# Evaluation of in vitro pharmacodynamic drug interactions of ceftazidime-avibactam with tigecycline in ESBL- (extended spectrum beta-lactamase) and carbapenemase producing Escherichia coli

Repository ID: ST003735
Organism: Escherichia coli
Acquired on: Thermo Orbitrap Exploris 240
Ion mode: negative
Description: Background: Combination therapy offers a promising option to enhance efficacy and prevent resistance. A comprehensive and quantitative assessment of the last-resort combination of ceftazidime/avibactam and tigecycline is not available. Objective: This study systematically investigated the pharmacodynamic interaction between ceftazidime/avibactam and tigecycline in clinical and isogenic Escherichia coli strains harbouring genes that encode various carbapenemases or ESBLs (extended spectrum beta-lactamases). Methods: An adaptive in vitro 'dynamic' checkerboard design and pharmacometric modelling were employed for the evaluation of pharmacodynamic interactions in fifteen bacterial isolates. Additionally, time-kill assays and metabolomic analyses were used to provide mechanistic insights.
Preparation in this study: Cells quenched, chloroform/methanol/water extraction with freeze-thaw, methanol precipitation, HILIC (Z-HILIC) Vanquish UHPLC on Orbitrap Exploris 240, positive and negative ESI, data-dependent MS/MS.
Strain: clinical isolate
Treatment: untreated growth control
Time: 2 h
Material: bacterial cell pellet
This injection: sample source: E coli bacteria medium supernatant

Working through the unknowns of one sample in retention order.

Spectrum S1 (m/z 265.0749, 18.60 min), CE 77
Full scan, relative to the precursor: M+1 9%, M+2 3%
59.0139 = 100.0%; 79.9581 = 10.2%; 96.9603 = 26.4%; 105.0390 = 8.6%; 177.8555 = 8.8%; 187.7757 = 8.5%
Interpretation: Likely formula C10H18O6S ([M-H]-, ion C10H17O6S-). A better scan would help confirm this.
Peaks:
  59.0139 = C2H3O2-
  96.9603 = HO4S-
  105.0390 = C4H9OS-

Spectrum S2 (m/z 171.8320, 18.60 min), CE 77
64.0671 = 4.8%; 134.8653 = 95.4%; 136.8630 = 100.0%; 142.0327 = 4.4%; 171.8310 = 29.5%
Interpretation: Likely inorganic or metal-containing ion. A better scan would help confirm this.

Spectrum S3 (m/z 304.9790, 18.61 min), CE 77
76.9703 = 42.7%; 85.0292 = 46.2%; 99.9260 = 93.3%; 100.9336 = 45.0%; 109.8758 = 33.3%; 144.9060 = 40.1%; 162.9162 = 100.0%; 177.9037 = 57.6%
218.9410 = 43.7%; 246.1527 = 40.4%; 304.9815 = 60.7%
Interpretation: Likely inorganic or metal-containing ion.

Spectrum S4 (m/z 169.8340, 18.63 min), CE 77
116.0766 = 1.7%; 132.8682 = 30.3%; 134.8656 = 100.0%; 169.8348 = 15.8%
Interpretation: Likely inorganic or metal-containing ion. A better scan would help confirm this.

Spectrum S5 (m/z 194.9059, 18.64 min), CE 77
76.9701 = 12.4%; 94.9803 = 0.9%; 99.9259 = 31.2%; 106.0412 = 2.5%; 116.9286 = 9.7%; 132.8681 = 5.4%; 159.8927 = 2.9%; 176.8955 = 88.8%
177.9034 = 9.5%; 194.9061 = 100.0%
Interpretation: Likely inorganic or metal-containing ion.

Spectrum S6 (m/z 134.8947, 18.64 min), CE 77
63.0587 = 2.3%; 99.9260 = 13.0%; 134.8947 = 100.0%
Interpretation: Likely inorganic or metal-containing ion. A better scan would help confirm this. The spectrum may be mixed.

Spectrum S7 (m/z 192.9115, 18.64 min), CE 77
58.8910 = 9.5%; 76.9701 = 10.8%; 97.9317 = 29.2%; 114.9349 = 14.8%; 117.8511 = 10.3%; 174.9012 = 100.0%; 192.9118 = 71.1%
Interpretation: Likely inorganic or metal-containing ion. A better scan would help confirm this.

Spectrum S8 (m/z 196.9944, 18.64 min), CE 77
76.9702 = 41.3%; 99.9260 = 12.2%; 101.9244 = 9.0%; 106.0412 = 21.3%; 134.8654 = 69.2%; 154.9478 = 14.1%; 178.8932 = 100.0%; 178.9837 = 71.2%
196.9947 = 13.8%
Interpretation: Likely inorganic or metal-containing ion. The spectrum may be mixed.

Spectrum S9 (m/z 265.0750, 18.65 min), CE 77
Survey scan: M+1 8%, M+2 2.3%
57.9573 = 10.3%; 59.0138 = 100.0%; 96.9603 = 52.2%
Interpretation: Best ion formula, uncertain: C10H17O6S-.
Peaks:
  59.0138 = C2H3O2-
  96.9603 = HO4S-

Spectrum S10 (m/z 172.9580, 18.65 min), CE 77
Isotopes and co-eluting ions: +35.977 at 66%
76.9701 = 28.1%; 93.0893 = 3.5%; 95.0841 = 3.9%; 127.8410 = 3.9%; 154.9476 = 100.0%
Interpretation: Best ion formula, uncertain: C2H5O5S2-. A better scan would help confirm this.
Peaks:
  76.9701 = CHO2S- (loss of CH4O3S)
  154.9476 = C2H3O4S2- (loss of H2O)

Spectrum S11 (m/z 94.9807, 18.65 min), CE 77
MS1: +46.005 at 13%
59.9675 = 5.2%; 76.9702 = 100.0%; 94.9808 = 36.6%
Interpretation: Composition CH3O3S-; not identified further. A better scan would help confirm this.
Peaks:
  76.9702 = CHO2S- (loss of H2O)
  94.9808 = CH3O3S- (precursor)
Possible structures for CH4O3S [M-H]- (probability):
  Methanesulfonic acid, CS(=O)(=O)O: 26%
  C=S(=O)(O)O: 3%
  other: 71%

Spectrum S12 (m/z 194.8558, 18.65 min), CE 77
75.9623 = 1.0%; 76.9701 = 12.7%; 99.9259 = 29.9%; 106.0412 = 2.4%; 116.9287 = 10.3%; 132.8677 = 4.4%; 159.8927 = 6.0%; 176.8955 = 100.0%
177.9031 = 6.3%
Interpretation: Likely inorganic or metal-containing ion. The spectrum may be mixed.

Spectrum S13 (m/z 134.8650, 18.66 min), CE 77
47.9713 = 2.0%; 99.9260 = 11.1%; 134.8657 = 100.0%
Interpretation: Likely inorganic or metal-containing ion. A better scan would help confirm this. The spectrum may be mixed.

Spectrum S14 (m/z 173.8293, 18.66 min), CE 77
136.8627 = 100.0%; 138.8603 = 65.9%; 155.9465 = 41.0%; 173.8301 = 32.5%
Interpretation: Likely inorganic or metal-containing ion.

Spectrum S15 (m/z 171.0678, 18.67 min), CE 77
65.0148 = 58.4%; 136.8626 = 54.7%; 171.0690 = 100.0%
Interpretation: Best ion formula, uncertain: C9H7N4-. The spectrum may be mixed.
Peaks:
  65.0148 = C3HN2-
  171.0690 = C9H7N4- (precursor)

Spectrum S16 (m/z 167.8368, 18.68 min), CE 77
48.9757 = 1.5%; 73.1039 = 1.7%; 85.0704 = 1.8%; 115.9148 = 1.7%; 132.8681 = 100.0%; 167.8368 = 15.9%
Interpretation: Likely inorganic or metal-containing ion.

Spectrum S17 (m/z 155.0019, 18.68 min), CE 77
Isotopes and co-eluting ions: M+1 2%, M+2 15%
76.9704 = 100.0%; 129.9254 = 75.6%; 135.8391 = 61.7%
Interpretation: Best ion formula, uncertain: C3H7O5S-.

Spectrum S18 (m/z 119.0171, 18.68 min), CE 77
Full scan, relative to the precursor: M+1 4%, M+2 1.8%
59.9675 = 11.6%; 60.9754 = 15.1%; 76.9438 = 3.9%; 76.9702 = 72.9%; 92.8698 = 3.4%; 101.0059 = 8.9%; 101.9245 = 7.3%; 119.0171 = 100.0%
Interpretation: Best ion formula, uncertain: C4H7O2S-.
Peaks:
  60.9754 = CHOS- (loss of C3H6O)
  76.9702 = CHO2S- (loss of C3H6)
  101.0059 = C4H5OS- (loss of H2O)
  119.0171 = C4H7O2S- (precursor)

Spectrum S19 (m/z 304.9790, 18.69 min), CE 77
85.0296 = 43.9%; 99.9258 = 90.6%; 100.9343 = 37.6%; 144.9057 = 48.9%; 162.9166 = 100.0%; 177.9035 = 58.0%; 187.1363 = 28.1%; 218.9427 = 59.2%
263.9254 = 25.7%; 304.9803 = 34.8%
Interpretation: Likely inorganic or metal-containing ion.
